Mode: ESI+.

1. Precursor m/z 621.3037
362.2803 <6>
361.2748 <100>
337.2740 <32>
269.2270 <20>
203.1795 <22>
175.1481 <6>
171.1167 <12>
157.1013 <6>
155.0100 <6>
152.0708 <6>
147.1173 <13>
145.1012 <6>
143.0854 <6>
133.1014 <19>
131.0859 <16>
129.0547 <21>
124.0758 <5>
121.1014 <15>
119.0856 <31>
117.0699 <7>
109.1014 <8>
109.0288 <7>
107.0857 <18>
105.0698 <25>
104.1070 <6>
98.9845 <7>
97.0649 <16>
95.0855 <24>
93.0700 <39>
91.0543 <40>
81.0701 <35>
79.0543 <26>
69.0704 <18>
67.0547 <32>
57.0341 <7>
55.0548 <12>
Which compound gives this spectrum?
Tentatively the lipid LPI 20:4 (C29H49O12P, [M+H]+). (p = 0.54). tR 5.8 min.
Fragment ions: 55.0548 C4H7+; 57.0341 C3H5O+; 67.0547 C5H7+; 69.0704 C5H9+; 79.0543 C6H7+; 81.0701 C6H9+; 91.0543 C7H7+; 93.0700 C7H9+; 95.0855 C7H11+; 97.0649 C6H9O+; 98.9845 H4O4P+; 105.0698 C8H9+; 107.0857 C8H11+; 109.0288 C6H5O2+; 109.1014 C8H13+; 117.0699 C9H9+; 119.0856 C9H11+; 121.1014 C9H13+; 129.0547 C6H9O3+; 131.0859 C10H11+; 133.1014 C10H13+; 143.0854 C11H11+; 145.1012 C11H13+; 147.1173 C11H15+; 155.0100 C3H8O5P+; 157.1013 C12H13+; 171.1167 C13H15+; 175.1481 C13H19+; 203.1795 C15H23+; 269.2270 C20H29+; 337.2740 C21H37O3+; 361.2748 C23H37O3+

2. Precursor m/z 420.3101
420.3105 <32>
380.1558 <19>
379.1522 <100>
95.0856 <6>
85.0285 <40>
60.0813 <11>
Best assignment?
The ion is C25H42NO4+. Much of the strong signal is not assigned to this ion. tR 5.8 min.

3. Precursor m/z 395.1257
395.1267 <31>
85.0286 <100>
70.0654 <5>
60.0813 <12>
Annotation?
Small ions: 85.0286 C4H5O2+, 70.0654 C4H8N+, 60.0813 C3H10N+. Possible markers: 85.0286 (the acylcarnitine marker). tR 5.8 min.

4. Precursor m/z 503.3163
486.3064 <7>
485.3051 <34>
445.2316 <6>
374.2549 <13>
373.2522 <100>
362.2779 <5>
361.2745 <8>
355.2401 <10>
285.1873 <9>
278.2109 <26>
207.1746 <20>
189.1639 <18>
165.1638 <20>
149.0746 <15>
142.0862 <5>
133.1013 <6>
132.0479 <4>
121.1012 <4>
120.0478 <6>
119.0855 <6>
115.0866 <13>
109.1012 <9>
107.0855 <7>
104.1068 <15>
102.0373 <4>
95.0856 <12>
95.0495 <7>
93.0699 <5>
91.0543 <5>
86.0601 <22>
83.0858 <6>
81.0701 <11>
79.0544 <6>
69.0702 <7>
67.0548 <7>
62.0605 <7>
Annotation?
Best ion formula, uncertain: C25H47N2O6S+. (p = 0.69). tR 5.9 min.
Fragment ions: 62.0605 C2H8NO+; 67.0548 C5H7+; 69.0702 C5H9+; 79.0544 C6H7+; 81.0701 C6H9+; 83.0858 C6H11+; 86.0601 C4H8NO+; 91.0543 C7H7+; 93.0699 C7H9+; 95.0495 C6H7O+; 95.0856 C7H11+; 102.0373 C4H8NS+; 104.1068 C5H14NO+; 107.0855 C8H11+; 109.1012 C8H13+; 115.0866 C5H11N2O+; 119.0855 C9H11+; 120.0478 C4H10NOS+; 121.1012 C9H13+; 132.0479 C5H10NOS+; 133.1013 C10H13+; 142.0862 C7H12NO2+; 149.0746 C5H13N2OS+; 165.1638 C12H21+; 189.1639 C14H21+; 207.1746 C14H23O+; 278.2109 C17H28NO2+; 285.1873 C16H29O2S+; 355.2401 C19H35N2O2S+; 361.2745 C23H37O3+; 373.2522 C19H37N2O3S+; 485.3051 C25H45N2O5S+ (loss of H2O)

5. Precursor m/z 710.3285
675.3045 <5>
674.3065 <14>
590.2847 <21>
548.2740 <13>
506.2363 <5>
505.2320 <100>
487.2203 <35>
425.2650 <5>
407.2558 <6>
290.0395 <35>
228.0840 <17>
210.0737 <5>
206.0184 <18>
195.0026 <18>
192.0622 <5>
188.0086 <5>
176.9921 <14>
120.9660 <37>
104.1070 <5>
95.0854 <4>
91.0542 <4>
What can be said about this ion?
[M+Na]+ of C33H54NO12P; a weak lead is CCC=CCC=CCC=CCC=CCC=CCC=CCCC(=O)OC(CO)COP(=O)(O)OCCNCC1(O)OCC(O)C(O)C1O or something close to it. Class: Glycerophospholipids. (p = 0.51). tR 5.9 min.
Ranked candidates for C33H54NO12P [M+Na]+: 7% CCC=CCC=CCC=CCC=CCC=CCC=CCCC(=O)OCC(O)COP(=O)(O)OCCNCC1(O)OCC(O)C(O)C1O; 6% CCC=CCC=CCC=CCC=CCC=CCC=CCCC(=O)OC(CO)COP(=O)(O)OCCNCC1(O)OCC(O)C(O)C1O; 87% something else
Fragment ions: 91.0542 C7H7+; 95.0854 C7H11+; 104.1070 C5H14NO+; 176.9921 C3H7NaO5P+; 188.0086 C4H8NNaO4P+; 192.0622 C8H11NNaO3+; 195.0026 C3H9NaO6P+; 206.0184 C4H10NNaO5P+; 210.0737 C8H13NNaO4+; 228.0840 C8H15NNaO5+; 290.0395 C8H14NNaO7P+; 487.2203 C25H37NaO6P+; 505.2320 C25H39NaO7P+; 548.2740 C27H44NNaO7P+; 590.2847 C29H46NNaO8P+

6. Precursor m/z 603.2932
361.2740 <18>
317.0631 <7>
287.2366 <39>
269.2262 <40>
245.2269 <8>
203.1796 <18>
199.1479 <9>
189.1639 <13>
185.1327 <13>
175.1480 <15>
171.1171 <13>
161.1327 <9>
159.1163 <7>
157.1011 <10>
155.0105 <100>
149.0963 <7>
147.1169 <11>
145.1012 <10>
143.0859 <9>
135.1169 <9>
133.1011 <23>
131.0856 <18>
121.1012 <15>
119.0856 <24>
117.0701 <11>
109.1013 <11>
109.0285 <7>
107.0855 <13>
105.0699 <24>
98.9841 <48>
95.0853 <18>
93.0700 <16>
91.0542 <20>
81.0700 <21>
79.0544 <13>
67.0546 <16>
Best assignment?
Best ion formula, uncertain: C29H48O11P+. (p = 0.69). tR 5.9 min.
Fragment ions: 67.0546 C5H7+; 79.0544 C6H7+; 81.0700 C6H9+; 91.0542 C7H7+; 93.0700 C7H9+; 95.0853 C7H11+; 98.9841 H4O4P+; 105.0699 C8H9+; 107.0855 C8H11+; 109.0285 C6H5O2+; 109.1013 C8H13+; 117.0701 C9H9+; 119.0856 C9H11+; 121.1012 C9H13+; 131.0856 C10H11+; 133.1011 C10H13+; 135.1169 C10H15+; 143.0859 C11H11+; 145.1012 C11H13+; 147.1169 C11H15+; 149.0963 C10H13O+; 155.0105 C3H8O5P+; 157.1011 C12H13+; 159.1163 C12H15+; 161.1327 C12H17+; 171.1171 C13H15+; 175.1480 C13H19+; 185.1327 C14H17+; 189.1639 C14H21+; 199.1479 C15H19+; 203.1796 C15H23+; 245.2269 C18H29+; 269.2262 C20H29+; 287.2366 C20H31O+; 317.0631 C9H18O10P+; 361.2740 C23H37O3+

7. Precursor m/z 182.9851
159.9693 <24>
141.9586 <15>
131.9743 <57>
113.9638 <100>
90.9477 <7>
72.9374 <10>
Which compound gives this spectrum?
Reads as inorganic or metal-containing ion. (p = 0.80). tR 5.9 min.

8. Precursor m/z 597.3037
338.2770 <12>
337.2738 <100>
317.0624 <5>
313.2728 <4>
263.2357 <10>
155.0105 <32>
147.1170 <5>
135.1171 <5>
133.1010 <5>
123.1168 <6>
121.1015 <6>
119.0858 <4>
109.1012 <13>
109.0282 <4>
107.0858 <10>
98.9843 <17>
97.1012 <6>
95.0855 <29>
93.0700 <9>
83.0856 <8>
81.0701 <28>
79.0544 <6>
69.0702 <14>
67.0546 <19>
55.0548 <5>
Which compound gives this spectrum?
Tentatively the lipid LPI 18:2 (C27H49O12P, [M+H]+). (p = 0.64). tR 5.9 min.
Fragment ions: 55.0548 C4H7+; 67.0546 C5H7+; 69.0702 C5H9+; 79.0544 C6H7+; 81.0701 C6H9+; 83.0856 C6H11+; 93.0700 C7H9+; 95.0855 C7H11+; 97.1012 C7H13+; 98.9843 H4O4P+; 107.0858 C8H11+; 109.0282 C6H5O2+; 109.1012 C8H13+; 119.0858 C9H11+; 121.1015 C9H13+; 123.1168 C9H15+; 133.1010 C10H13+; 135.1171 C10H15+; 147.1170 C11H15+; 155.0105 C3H8O5P+; 313.2728 C19H37O3+; 317.0624 C9H18O10P+; 337.2738 C21H37O3+

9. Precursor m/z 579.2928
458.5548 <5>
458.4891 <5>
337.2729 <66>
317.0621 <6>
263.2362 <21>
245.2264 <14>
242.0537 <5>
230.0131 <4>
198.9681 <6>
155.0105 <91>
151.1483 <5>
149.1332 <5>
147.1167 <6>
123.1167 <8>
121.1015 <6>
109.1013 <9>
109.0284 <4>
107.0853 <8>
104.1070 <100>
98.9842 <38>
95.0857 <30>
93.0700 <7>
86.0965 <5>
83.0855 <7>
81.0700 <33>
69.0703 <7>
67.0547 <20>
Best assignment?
Best ion formula, uncertain: C27H48O11P+. (p = 0.57). tR 5.9 min.
Fragment ions: 67.0547 C5H7+; 69.0703 C5H9+; 81.0700 C6H9+; 83.0855 C6H11+; 93.0700 C7H9+; 95.0857 C7H11+; 98.9842 H4O4P+; 107.0853 C8H11+; 109.0284 C6H5O2+; 109.1013 C8H13+; 121.1015 C9H13+; 123.1167 C9H15+; 147.1167 C11H15+; 149.1332 C11H17+; 151.1483 C11H19+; 155.0105 C3H8O5P+; 245.2264 C18H29+; 263.2362 C18H31O+; 317.0621 C9H18O10P+; 337.2729 C21H37O3+

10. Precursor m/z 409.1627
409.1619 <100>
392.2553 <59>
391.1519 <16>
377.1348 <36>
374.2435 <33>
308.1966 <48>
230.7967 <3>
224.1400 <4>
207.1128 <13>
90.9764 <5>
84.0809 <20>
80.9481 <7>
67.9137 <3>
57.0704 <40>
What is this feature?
Mass differences fit H2O to 391.1519. Small ions: 84.0809 C5H10N+, 57.0704 C4H9+. Possible markers: 84.0809 (lysine or pipecolate immonium). tR 5.9 min.

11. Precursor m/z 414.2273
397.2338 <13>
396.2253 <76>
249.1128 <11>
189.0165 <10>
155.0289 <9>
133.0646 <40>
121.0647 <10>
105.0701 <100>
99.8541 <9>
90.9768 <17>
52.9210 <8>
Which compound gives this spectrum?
Small ions: 121.0647 C8H9O+, 105.0701 C8H9+. tR 5.9 min.

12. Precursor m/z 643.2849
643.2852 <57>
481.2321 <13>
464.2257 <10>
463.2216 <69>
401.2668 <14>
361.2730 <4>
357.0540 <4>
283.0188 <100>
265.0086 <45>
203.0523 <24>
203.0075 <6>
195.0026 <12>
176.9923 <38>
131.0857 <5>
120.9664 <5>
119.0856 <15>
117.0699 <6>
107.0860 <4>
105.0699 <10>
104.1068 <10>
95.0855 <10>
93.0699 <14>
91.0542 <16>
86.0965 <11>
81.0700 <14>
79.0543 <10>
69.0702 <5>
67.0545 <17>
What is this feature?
Mass differences fit C6H10O5 to 481.2321, C6H12O6 to 463.2216. Small ions: 131.0857 C10H11+, 119.0856 C9H11+, 117.0699 C9H9+, 105.0699 C8H9+, 104.1068 C5H14NO+, 95.0855 C7H11+, 93.0699 C7H9+, 91.0542 C7H7+, 86.0965 C5H12N+, 81.0700 C6H9+, 79.0543 C6H7+, 69.0702 C5H9+, 67.0545 C5H7+. Possible markers: 91.0542 (benzyl or tropylium). tR 5.9 min.

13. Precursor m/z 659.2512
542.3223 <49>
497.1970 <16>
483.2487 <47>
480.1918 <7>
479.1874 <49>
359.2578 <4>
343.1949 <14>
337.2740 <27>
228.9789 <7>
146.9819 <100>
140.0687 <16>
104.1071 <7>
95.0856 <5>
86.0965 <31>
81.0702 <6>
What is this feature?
Mass differences fit C6H10O5 to 497.1970, C6H12O6 to 479.1874. Small ions: 104.1071 C5H14NO+, 95.0856 C7H11+, 86.0965 C5H12N+, 81.0702 C6H9+. Possible markers: 86.0965 (leucine or isoleucine immonium). tR 5.9 min.

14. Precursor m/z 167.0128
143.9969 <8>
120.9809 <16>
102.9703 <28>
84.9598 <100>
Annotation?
Reads as inorganic or metal-containing ion. (p = 0.80). tR 6.0 min.

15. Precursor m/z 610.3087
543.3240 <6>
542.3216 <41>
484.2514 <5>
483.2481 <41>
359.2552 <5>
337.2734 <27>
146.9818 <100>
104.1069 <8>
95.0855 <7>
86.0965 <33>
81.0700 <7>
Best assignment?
Small ions: 104.1069 C5H14NO+, 95.0855 C7H11+, 86.0965 C5H12N+, 81.0700 C6H9+. Possible markers: 86.0965 (leucine or isoleucine immonium). tR 6.0 min.

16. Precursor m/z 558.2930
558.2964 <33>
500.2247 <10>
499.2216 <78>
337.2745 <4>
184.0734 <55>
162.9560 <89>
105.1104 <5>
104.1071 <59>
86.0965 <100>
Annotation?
Likely the lipid LPC 18:2 (C26H50NO7P, [M+K]+). (p = 0.81). tR 6.0 min.
Fragment ions: 86.0965 C5H12N+; 104.1071 C5H14NO+; 162.9560 C2H5KO4P+; 337.2745 C21H37O3+; 499.2216 C23H41KO7P+ (loss of C3H9N); 558.2964 precursor
